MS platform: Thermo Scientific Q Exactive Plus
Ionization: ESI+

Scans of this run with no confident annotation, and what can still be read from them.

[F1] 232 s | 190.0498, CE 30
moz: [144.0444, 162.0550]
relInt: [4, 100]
ion: ["C9H6NO+", "C9H8NO2+"]
Annotation?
[M+H]+ of C10H7NO3; a weak lead is Kynurenic acid, O=C(O)c1cc(=O)c2ccccc2[nH]1 or something close to it. Likely class: Quinolines and derivatives.
Chance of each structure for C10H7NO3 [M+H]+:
- Kynurenic acid, O=C(O)c1cc(=O)c2ccccc2[nH]1, p=39%
- 8-hydroxy-2-quinolinecarboxylic acid, O=C(O)c1ccc2cccc(O)c2n1, p=5%
- none of these, p=56%

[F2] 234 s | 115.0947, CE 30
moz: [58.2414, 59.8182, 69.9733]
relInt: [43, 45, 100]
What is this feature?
Best ion formula, uncertain: C6H12NO+. The selected precursor is its M+1 isotope peak.

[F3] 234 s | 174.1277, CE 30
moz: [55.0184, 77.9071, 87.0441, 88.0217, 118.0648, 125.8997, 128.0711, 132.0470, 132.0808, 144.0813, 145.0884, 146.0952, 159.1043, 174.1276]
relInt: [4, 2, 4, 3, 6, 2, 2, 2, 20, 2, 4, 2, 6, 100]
ion: [null, null, null, null, "C8H8N+", null, null, null, "C9H10N+", "C10H10N+", "C10H11N+•", null, "C11H13N+•", "C12H16N+ precursor"]
Annotation?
Likely 2,2,4-Trimethyl-1,2-dihydroquinoline, CC1=CC(C)(C)Nc2ccccc21 (C12H15N, [M+H]+). Likely class: Quinolines and derivatives. This scan alone may not settle the call.
Chance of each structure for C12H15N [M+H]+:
- 2,2,4-Trimethyl-1,2-dihydroquinoline, CC1=CC(C)(C)Nc2ccccc21, p=82%
- none of these, p=18%

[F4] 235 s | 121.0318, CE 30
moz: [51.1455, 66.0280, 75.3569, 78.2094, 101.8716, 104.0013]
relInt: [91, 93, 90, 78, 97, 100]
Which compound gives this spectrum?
Best ion formula, uncertain: C4H9O2S+. Some main peaks are unassigned, so the spectrum may be mixed. The spectrum may be mixed.

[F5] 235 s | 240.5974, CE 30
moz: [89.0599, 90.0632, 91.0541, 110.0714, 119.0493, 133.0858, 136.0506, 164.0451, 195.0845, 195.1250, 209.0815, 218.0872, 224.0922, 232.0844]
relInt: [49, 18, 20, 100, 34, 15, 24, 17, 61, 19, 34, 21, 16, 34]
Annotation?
Unassigned. The spectrum may be mixed.

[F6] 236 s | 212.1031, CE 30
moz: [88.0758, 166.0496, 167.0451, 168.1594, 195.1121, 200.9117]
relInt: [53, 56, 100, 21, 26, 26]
ion: ["C4H10NO+", "C8H8NO3+", "C7H7N2O3+", null, null, null]
Best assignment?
Best ion formula, uncertain: C9H14N3O3+.

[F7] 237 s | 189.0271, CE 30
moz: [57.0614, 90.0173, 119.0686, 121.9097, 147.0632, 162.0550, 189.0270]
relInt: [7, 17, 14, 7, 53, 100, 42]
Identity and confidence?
Ion formula C7H6N2NaO3+; adduct and structure open. This ion alone may not settle the call. Some main peaks are unassigned, so the spectrum may be mixed.

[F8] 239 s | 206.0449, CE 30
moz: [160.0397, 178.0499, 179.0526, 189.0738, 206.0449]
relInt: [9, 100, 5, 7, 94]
ion: ["C9H6NO2+", "C9H8NO3+", null, null, "C10H8NO4+ precursor"]
Identity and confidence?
[M+H]+ of C10H7NO4; a weak lead is xanthurenic acid, O=C(O)c1cc(O)c2cccc(O)c2n1 or something close to it. Likely class: Quinolines and derivatives.
Chance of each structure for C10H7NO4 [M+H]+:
- xanthurenic acid, O=C(O)c1cc(O)c2cccc(O)c2n1, p=38%
- none of these, p=62%

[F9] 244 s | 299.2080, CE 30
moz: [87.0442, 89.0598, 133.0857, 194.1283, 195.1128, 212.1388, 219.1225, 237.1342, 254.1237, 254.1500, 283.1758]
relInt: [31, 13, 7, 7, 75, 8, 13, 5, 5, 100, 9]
ion: ["C4H7O2+", null, null, "C10H16N3O+", "C10H15N2O2+", "C10H18N3O2+", null, "C11H17N4O2+", null, "C12H20N3O3+", "C13H23N4O3+"]
Which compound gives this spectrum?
Best ion formula, uncertain: C14H27N4O3+.

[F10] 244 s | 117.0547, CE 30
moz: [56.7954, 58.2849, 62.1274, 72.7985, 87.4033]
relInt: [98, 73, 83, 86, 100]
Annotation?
Best ion formula, uncertain: C5H9O3+. This scan alone may not settle the call. Some main peaks are unassigned, so the spectrum may be mixed.

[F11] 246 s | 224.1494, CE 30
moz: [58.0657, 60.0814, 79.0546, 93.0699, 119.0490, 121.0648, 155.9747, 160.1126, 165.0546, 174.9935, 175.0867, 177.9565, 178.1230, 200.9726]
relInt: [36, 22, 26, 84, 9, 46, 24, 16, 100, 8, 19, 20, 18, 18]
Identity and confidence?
Fragments with one fitting formula: 60.0814 C3H10N+, 58.0657 C3H8N+.

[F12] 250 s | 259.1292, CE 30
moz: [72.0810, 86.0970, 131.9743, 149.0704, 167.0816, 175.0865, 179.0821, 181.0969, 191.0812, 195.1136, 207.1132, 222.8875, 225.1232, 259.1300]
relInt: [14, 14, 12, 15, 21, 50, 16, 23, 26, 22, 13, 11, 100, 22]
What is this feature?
Ranked ion formulas (unconfirmed): C11H19N2O5+, score 0.74. If right, neutral C11H18N2O5, [M+H]+. If C11H19N2O5+: fragments: 195.1136 C10H15N2O2+, 191.0812 C10H11N2O2+, 181.0969 C9H13N2O2+, 179.0821 C9H11N2O2+, 175.0865 C10H11N2O+, 167.0816 C8H11N2O2+, 149.0704 C8H9N2O+, 86.0970 C5H12N+, 72.0810 C4H10N+. Mass differences fit CH2O2 + H2O to 195.1136.

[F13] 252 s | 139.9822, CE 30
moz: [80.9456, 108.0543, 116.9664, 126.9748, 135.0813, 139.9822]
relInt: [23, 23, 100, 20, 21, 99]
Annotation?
Likely inorganic or metal-containing ion.

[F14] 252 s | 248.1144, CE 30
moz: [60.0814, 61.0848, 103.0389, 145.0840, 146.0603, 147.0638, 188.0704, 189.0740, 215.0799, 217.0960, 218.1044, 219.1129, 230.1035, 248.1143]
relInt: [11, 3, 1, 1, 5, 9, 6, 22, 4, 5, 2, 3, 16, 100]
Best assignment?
Ion formula C10H19N2O3S+; adduct and structure open. The selected precursor is its M+1 isotope peak.

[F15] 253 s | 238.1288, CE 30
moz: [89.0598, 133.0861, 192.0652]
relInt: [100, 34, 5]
ion: ["C4H9O2+", null, null]
Identity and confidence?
Best ion formula, uncertain: C9H20NO6+.
Chance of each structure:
- 2-[2-[2-(2-hydroxyethoxy)ethoxy]ethoxy]ethyl carbamate, NC(=O)OCCOCCOCCOCCO as [M+H]+, p=17%
- OCCOCCOCCOC1OC2OC12 as [M+NH4]+, p=7%
- none of these, p=76%

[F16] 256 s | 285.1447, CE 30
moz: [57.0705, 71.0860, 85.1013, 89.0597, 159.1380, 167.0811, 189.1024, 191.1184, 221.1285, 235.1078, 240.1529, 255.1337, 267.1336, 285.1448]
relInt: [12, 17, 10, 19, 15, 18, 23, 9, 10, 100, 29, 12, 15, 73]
ion: ["C4H9+", "C5H11+", "C6H13+", "C4H9O2+", "C9H19O2+", "C8H11N2O2+", "C11H13N2O+", "C11H15N2O+", "C12H17N2O2+", "C12H15N2O3+", null, "C12H19N2O4+", "C13H19N2O4+", "C13H21N2O5+ precursor"]
What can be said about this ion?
Best ion formula, uncertain: C13H21N2O5+. The spectrum may be mixed.

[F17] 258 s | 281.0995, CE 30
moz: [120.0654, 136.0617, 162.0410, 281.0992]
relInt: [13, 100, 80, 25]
ion: ["C4H10NO3+", "C5H6N5+", "C6H4N5O+", "C10H13N6O4+ precursor"]
What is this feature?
Tentatively 3-hydroxy-2-(7H-purin-6-ylcarbamoylamino)butanoic acid, CC(O)C(NC(=O)Nc1ncnc2nc[nH]c12)C(=O)O (C10H12N6O4, [M+H]+).
Chance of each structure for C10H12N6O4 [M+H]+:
- 3-hydroxy-2-(7H-purin-6-ylcarbamoylamino)butanoic acid, CC(O)C(NC(=O)Nc1ncnc2nc[nH]c12)C(=O)O, p=66%
- none of these, p=34%

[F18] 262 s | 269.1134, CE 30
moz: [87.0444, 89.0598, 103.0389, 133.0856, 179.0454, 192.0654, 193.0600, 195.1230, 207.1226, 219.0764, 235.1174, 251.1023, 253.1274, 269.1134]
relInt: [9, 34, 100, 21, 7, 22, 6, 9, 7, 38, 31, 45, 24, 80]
ion: ["C4H7O2+", "C4H9O2+", "C4H7O3+", null, "C8H7N2O3+", "C10H10NO3+", "C9H9N2O3+", null, null, "C11H11N2O3+", null, "C12H15N2O4+", null, "C12H17N2O5+ precursor"]
What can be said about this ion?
Best ion formula, uncertain: C12H17N2O5+. This scan alone may not settle the call.

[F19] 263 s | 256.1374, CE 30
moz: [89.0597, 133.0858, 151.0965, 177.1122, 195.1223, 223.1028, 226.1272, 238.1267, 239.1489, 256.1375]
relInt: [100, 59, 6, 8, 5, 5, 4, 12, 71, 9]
ion: ["C4H9O2+", null, "C6H15O4+", "C8H17O4+", "C8H19O5+", null, null, null, null, "C9H22NO7+ precursor"]
Best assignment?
Likely formula C9H18O7 ([M+NH4]+, ion C9H22NO7+). The spectrum may be mixed.
Chance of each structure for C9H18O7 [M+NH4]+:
- O=C(O)OCCOCCOCCOCCO, p=47%
- none of these, p=53%

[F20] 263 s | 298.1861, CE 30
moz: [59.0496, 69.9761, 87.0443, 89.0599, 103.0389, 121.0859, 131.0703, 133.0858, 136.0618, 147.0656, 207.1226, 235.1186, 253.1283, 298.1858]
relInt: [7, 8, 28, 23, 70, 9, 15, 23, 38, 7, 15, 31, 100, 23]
ion: ["C3H7O+", null, "C4H7O2+", "C4H9O2+", "C4H7O3+", "C5H13O3+", "C6H11O3+", null, null, "C6H11O4+", "C9H19O5+", "C10H19O6+", "C10H21O7+", "C12H28NO7+ precursor"]
What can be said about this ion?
Ion formula C12H28NO7+; adduct and structure open. This scan alone may not settle the call.

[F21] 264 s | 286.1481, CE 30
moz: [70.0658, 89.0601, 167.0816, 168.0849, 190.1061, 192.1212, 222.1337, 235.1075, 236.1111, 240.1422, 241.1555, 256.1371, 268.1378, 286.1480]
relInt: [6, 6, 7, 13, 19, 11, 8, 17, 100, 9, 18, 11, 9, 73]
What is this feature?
Mass differences fit CH2O to 256.1371. Fragments with one fitting formula: 89.0601 C4H9O2+, 70.0658 C4H8N+.

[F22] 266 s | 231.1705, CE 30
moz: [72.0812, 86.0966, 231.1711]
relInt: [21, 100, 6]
ion: ["C4H10N+", "C5H12N+", "C11H23N2O3+ precursor"]
What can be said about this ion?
[M+H]+ of C11H22N2O3; a weak lead is H-Ile-Val-OH, CCC(C)C(N)C(=O)NC(C(=O)O)C(C)C or something close to it. Likely class: Carboxylic acids and derivatives.
Chance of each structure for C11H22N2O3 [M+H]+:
- H-Ile-Val-OH, CCC(C)C(N)C(=O)NC(C(=O)O)C(C)C, p=39%
- Leucylvaline, CC(C)CC(N)C(=O)NC(C(=O)O)C(C)C, p=6%
- none of these, p=55%

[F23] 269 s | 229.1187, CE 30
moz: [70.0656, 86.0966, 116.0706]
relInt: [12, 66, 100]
ion: ["C4H8N+", "C5H12N+", "C5H10NO2+"]
Best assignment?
Likely formula C10H16N2O4 ([M+H]+, ion C10H17N2O4+). Likely class: Carboxylic acids and derivatives. The spectrum may be mixed.
Chance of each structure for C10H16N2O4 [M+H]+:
- Pyroglutamylvaline, CC(C)C(NC(=O)C1CCC(=O)N1)C(=O)O, p=18%
- Hydroxyprolyl-Proline, O=C(O)C1CCCN1C(=O)C1CC(O)CN1, p=3%
- CC(C)C(N)C(=O)N1C(=O)CCC1C(=O)O, p=3%
- none of these, p=76%

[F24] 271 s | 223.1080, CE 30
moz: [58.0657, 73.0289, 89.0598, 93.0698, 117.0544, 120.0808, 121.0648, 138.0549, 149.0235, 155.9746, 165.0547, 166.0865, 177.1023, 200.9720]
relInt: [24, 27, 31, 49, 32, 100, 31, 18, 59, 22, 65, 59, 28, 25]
ion: ["C3H8N+", "C3H5O2+", null, "C7H9+", "C5H9O3+", "C8H10N+", "C8H9O+", "C7H8NO2+", "C8H5O3+", null, "C9H9O3+", "C9H12NO2+", "C10H13N2O+", null]
Best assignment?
Likely Glycyl-phenylalanine, NCC(=O)NC(Cc1ccccc1)C(=O)O or a close isomer (C11H14N2O3, [M+H]+). The spectrum may be mixed.
Chance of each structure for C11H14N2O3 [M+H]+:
- Glycyl-phenylalanine, NCC(=O)NC(Cc1ccccc1)C(=O)O, p=80%
- 2-(methylcarbamoylamino)-3-phenylpropanoic acid, CNC(=O)NC(Cc1ccccc1)C(=O)O, p=3%
- none of these, p=17%

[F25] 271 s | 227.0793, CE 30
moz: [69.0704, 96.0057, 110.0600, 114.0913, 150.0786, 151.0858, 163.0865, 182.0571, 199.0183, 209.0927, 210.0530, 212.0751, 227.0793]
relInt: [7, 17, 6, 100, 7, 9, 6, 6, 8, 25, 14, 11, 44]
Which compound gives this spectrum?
Ion formula C11H12N2NaO2+; adduct and structure open.

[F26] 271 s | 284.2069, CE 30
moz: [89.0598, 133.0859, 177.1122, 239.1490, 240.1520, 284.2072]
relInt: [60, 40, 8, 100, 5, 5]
ion: ["C4H9O2+", null, null, "C10H23O6+", null, "C12H30NO6+ precursor"]
Annotation?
Tentatively 3,6,9,12,15-Pentaoxaheptadecan-1-ol, CCOCCOCCOCCOCCOCCO (C12H26O6, [M+NH4]+). Likely class: Organooxygen compounds.
Chance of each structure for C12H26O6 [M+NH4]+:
- 3,6,9,12,15-Pentaoxaheptadecan-1-ol, CCOCCOCCOCCOCCOCCO, p=55%
- none of these, p=45%

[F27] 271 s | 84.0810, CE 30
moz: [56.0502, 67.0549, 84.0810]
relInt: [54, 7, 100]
ion: ["C3H6N+", "C5H7+", "C5H10N+ precursor"]
Annotation?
Likely formula C5H9N ([M+H]+, ion C5H10N+).
Chance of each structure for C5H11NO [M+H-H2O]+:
- Prolinol, OCC1CCCN1, p=18%
- none of these, p=82%

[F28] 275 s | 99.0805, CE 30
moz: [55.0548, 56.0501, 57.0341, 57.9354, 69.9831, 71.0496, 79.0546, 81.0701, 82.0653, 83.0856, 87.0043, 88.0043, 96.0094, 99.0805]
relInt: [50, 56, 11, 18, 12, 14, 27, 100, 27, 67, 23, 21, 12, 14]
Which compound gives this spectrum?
Likely formula C6H10O ([M+H]+, ion C6H11O+). The spectrum may be mixed.

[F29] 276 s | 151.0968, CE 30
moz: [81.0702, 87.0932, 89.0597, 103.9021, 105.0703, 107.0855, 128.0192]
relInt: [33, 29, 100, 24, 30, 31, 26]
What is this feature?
Likely formula C6H14O4 ([M+H]+, ion C6H15O4+).
